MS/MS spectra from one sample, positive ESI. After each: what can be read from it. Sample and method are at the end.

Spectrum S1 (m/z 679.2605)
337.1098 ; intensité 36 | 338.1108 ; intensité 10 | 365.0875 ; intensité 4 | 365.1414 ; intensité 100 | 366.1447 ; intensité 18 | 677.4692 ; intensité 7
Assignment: Formula candidates: C33H43O15+ (score 0.34, explains 75%). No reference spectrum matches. Observed at 9.5 min.

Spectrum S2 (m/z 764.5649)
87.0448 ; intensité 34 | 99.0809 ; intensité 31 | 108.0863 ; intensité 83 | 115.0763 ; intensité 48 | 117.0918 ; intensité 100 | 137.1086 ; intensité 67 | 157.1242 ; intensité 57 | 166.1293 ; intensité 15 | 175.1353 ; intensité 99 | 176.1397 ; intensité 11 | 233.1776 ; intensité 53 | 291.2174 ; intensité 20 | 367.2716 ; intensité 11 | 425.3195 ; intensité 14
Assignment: Tentatively the lipid PC O-36:6 (C44H78NO7P, [M+H]+). This scan alone may not settle the call. Confidence 0.59. Observed at 9.6 min.
Peaks:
- m/z 87.0448 C4H7O2+
- m/z 99.0809 C6H11O+
- m/z 115.0763 C6H11O2+
- m/z 117.0918 C6H13O2+
- m/z 157.1242 C9H17O2+
- m/z 425.3195 C25H46O3P+

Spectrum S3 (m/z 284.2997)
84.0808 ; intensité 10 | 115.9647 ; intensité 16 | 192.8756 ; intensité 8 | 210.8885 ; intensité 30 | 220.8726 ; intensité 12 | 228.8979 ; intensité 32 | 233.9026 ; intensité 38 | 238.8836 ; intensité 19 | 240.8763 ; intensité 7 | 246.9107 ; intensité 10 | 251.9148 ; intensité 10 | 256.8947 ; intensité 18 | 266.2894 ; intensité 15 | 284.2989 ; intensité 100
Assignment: Likely inorganic or metal-containing ion. Confidence 0.80. Observed at 9.3 min.

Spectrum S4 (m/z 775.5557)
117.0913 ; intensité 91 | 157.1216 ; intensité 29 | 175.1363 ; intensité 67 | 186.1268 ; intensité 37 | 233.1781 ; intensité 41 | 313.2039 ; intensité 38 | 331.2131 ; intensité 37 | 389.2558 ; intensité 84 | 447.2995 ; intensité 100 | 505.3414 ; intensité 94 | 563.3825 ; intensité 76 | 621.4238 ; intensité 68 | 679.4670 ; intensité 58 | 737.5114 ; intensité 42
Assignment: Formula: undetermined. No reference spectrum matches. Observed at 9.6 min.

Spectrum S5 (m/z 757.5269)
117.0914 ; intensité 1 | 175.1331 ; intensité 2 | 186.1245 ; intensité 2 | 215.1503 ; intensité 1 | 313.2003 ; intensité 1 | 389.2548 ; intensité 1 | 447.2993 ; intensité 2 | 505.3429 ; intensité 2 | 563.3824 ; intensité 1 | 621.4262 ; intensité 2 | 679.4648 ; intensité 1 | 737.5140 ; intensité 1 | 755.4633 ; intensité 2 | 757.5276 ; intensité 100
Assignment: Best ion formula, uncertain: C42H75N2NaO6P+. Another ion of the same compound would help confirm this. Confidence 0.84. Observed at 9.3 min.
Peaks:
- m/z 117.0914 C6H13O2+
- m/z 175.1331 C9H19O3+
- m/z 186.1245 C11H17NNa+
- m/z 215.1503 C12H20N2Na+
- m/z 757.5276 C42H75N2NaO6P+ precursor

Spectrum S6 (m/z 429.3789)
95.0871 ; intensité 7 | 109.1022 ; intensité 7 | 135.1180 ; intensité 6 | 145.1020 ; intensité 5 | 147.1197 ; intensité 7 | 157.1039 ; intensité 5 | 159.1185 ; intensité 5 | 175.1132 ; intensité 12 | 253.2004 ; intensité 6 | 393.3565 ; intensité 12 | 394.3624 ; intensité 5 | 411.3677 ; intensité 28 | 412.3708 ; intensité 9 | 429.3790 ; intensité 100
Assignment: Tentatively CCC(CCC(C)C1CCC2C3C(=O)C=C4CC(O)CCC4(C)C3CCC12C)C(C)C or a related isomer (C29H48O2, [M+H]+). Confidence 0.51. Observed at 9.4 min.
Chance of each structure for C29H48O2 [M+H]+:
- CCC(CCC(C)C1CCC2C3C(=O)C=C4CC(O)CCC4(C)C3CCC12C)C(C)C (35%)
- CCC(CCC(C)C1CCC2C3C(C=O)=C4CC(O)CCC4(C)C3CCC12C)C(C)C (7%)
- Stigmastane-3,6-dione, CCC(CCC(C)C1CCC2C3CC(=O)C4CC(=O)CCC4(C)C3CCC12C)C(C)C (5%)
- something else (53%)
Peaks:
- m/z 95.0871 C7H11+
- m/z 109.1022 C8H13+
- m/z 135.1180 C10H15+
- m/z 145.1020 C11H13+
- m/z 159.1185 C12H15+
- m/z 175.1132 C12H15O+
- m/z 393.3565 C29H45+ loss of 2 H2O
- m/z 411.3677 C29H47O+ loss of H2O

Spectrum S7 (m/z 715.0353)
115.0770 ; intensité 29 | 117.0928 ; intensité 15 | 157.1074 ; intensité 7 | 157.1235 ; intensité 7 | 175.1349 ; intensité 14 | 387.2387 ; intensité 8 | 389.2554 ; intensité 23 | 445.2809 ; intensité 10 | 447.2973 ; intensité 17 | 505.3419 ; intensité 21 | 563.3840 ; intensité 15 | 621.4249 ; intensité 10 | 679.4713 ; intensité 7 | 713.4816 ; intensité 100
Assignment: By mass alone: 117.0928 C6H13O2+. Formula: undetermined. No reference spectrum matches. Observed at 9.3 min.

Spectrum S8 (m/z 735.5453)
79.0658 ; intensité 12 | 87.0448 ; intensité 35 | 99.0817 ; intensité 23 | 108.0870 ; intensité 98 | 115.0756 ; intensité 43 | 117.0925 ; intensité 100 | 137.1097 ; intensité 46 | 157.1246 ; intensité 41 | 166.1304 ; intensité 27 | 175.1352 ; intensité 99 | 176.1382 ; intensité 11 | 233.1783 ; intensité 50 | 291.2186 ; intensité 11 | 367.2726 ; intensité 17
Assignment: Best ion formula, uncertain: C42H76N2O6P+. This scan alone may not settle the call. Confidence 0.81. Observed at 9.4 min.
Peaks:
- m/z 87.0448 C4H7O2+
- m/z 99.0817 C6H11O+
- m/z 115.0756 C6H11O2+
- m/z 117.0925 C6H13O2+

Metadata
Source: Homo sapiens
Instrument: maXis
Preparation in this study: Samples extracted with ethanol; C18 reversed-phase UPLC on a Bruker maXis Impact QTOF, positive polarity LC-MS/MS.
Material: skin swab
Method: C18 RP-UPLC maXis Impact positive mode
Clinical group: healthy late preterm infant
Tags: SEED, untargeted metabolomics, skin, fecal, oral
